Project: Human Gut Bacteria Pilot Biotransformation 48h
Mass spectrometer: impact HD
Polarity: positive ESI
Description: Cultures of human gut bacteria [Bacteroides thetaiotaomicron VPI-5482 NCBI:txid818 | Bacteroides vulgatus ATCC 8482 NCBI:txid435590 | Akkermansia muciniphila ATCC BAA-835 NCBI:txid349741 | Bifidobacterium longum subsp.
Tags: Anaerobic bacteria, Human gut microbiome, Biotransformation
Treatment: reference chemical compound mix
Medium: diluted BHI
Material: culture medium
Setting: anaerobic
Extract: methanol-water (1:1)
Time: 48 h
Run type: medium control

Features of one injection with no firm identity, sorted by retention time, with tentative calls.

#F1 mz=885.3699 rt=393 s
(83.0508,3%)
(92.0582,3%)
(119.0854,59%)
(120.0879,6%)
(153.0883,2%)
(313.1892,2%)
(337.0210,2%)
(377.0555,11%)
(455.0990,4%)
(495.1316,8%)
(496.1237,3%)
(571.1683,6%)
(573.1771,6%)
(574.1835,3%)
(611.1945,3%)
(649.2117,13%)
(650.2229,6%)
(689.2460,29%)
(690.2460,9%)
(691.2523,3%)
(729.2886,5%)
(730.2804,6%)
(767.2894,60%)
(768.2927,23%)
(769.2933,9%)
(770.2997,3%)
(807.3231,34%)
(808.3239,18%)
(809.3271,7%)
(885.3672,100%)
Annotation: Tentatively CC(C)(c1ccccc1)c1ccc(OP2(=O)OCC3(CO2)COP(=O)(Oc2ccc(C(C)(C)c4ccccc4)cc2C(C)(C)c2ccccc2)OC3)c(C(C)(C)c2ccccc2)c1 (C53H58O8P2, [M+H]+). Estimated probability 0.55.
Fragment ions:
  885.3672 C53H59O8P2+ (precursor)
  807.3231 C47H53O8P2+ loss of C6H6
  767.2894 C44H49O8P2+ loss of C9H10
  690.2460 C45H40O3P2+•
  649.2117 C35H39O8P2+
  611.1945 C32H37O8P2+
  573.1771 C36H31O3P2+
  377.0555 C14H19O8P2+
  119.0854 C9H11+
Possible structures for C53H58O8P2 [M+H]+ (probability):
  CC(C)(c1ccccc1)c1ccc(OP2(=O)OCC3(CO2)COP(=O)(Oc2ccc(C(C)(C)c4ccccc4)cc2C(C)(C)c2ccccc2)OC3)c(C(C)(C)c2ccccc2)c1, p=0.55
  none of these, p=0.45

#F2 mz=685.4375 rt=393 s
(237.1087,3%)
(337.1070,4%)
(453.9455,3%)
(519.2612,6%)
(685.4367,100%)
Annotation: Tentative composition C42H63NaO4P+. Another ion of the same compound would help confirm this.

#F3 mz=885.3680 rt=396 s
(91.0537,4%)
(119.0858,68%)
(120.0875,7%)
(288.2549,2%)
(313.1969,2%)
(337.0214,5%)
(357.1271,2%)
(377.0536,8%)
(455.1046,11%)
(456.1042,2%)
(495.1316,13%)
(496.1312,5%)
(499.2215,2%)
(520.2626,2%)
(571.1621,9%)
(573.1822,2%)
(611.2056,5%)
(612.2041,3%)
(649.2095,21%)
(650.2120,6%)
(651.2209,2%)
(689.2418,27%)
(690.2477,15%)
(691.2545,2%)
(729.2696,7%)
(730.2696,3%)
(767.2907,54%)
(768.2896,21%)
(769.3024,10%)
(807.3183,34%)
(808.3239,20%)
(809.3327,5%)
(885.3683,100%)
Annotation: Tentatively CC(C)(c1ccccc1)c1ccc(OP2(=O)OCC3(CO2)COP(=O)(Oc2ccc(C(C)(C)c4ccccc4)cc2C(C)(C)c2ccccc2)OC3)c(C(C)(C)c2ccccc2)c1 (C53H58O8P2, [M+H]+). Estimated probability 0.55.
Fragment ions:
  885.3683 C53H59O8P2+ (precursor)
  769.3024 C51H47O3P2+ loss of C2H12O5
  690.2477 C45H40O3P2+•
  689.2418 C38H43O8P2+ loss of C15H16
  571.1621 C36H29O3P2+
  119.0858 C9H11+
  91.0537 C7H7+
Possible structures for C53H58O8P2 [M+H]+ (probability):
  CC(C)(c1ccccc1)c1ccc(OP2(=O)OCC3(CO2)COP(=O)(Oc2ccc(C(C)(C)c4ccccc4)cc2C(C)(C)c2ccccc2)OC3)c(C(C)(C)c2ccccc2)c1, p=0.55
  none of these, p=0.45

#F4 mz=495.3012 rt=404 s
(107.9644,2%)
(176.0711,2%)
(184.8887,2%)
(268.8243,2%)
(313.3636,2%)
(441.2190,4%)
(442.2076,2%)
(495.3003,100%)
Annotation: Tentative composition C33H39N2O2+.

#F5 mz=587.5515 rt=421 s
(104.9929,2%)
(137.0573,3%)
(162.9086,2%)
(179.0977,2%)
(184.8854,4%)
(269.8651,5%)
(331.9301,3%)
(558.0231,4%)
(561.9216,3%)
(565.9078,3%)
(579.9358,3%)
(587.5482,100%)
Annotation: Reads as inorganic or metal-containing ion. Estimated probability 0.65.

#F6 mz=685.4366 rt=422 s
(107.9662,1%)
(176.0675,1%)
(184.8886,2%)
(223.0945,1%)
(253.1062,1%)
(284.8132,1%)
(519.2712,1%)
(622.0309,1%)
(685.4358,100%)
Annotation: Reads as siloxane background ion. A better scan would help confirm this. Estimated probability 0.93.

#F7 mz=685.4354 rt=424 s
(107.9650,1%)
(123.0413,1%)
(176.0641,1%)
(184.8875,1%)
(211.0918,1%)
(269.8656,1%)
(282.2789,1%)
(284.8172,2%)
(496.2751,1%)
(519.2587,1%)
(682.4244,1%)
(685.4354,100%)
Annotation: Reads as siloxane background ion. A better scan would help confirm this. Estimated probability 0.93.

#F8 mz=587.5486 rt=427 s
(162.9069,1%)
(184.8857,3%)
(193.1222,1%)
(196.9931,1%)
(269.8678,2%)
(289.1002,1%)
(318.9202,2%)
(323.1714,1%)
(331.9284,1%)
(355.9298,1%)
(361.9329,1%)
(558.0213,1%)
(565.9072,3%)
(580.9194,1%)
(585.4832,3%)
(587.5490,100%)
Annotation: Reads as inorganic or metal-containing ion. Estimated probability 0.65.

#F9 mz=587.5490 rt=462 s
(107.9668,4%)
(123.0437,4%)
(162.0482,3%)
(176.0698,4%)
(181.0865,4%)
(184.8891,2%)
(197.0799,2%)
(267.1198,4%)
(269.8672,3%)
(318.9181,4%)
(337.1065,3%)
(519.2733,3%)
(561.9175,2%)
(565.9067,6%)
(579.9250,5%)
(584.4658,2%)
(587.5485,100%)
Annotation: Reads as inorganic or metal-containing ion. A better scan would help confirm this. Estimated probability 0.78.

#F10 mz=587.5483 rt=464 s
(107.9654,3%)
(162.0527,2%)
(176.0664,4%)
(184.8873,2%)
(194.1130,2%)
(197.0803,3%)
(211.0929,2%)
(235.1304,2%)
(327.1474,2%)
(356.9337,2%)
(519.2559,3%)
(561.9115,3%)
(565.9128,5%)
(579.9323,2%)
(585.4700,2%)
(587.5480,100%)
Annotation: Reads as inorganic or metal-containing ion. A better scan would help confirm this. Estimated probability 0.78.

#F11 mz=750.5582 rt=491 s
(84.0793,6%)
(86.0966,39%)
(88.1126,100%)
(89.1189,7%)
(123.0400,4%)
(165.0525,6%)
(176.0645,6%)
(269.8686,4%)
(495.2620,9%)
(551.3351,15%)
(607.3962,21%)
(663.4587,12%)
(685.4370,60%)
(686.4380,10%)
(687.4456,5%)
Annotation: Small ions: 88.1126 C5H14N+, 86.0966 C5H12N+. Possible markers: 86.0966 (leucine or isoleucine immonium). No confident formula. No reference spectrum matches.

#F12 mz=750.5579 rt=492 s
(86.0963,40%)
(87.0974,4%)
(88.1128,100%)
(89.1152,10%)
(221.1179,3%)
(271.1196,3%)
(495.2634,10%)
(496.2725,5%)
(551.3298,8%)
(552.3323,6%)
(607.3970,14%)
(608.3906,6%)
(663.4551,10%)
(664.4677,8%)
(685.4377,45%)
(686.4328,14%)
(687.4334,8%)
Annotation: Small ions: 88.1128 C5H14N+, 86.0963 C5H12N+. Possible markers: 86.0963 (leucine or isoleucine immonium). No confident formula. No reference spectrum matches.

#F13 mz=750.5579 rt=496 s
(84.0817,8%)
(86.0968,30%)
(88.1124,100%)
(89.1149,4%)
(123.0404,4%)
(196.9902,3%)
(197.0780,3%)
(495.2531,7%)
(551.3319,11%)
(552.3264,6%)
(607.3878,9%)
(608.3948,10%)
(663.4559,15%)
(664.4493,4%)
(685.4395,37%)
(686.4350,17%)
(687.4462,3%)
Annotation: Small ions: 88.1124 C5H14N+, 86.0968 C5H12N+, 84.0817 C5H10N+. Possible markers: 86.0968 (leucine or isoleucine immonium). No confident formula. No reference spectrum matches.

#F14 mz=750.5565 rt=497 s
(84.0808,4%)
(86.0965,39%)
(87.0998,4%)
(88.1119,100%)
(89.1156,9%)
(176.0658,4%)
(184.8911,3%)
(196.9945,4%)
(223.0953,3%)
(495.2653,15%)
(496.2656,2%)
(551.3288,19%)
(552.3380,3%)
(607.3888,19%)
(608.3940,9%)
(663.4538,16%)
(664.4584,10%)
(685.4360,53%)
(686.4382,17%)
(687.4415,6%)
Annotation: Small ions: 88.1119 C5H14N+, 86.0965 C5H12N+. Possible markers: 86.0965 (leucine or isoleucine immonium). No confident formula. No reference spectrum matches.

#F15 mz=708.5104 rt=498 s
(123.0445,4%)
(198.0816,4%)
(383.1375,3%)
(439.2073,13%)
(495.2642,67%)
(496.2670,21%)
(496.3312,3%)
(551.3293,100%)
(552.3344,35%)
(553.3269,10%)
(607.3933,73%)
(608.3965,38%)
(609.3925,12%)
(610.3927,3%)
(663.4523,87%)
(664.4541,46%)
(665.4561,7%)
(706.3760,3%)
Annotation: Neutral losses: C2H7N to 663.4523. Tentative formulas, best first: C46H66N3O3+ (score 0.15, explains 70%). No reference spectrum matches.

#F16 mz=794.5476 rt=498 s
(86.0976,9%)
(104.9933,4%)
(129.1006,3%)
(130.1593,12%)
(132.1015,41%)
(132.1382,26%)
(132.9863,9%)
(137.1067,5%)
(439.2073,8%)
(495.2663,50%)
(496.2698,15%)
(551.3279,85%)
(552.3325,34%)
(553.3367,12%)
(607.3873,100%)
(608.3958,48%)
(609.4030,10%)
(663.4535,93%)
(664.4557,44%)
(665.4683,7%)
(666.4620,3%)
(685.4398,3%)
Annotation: Small ions: 132.1382 C7H18NO+, 130.1593 C8H20N+. No confident formula. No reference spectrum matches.
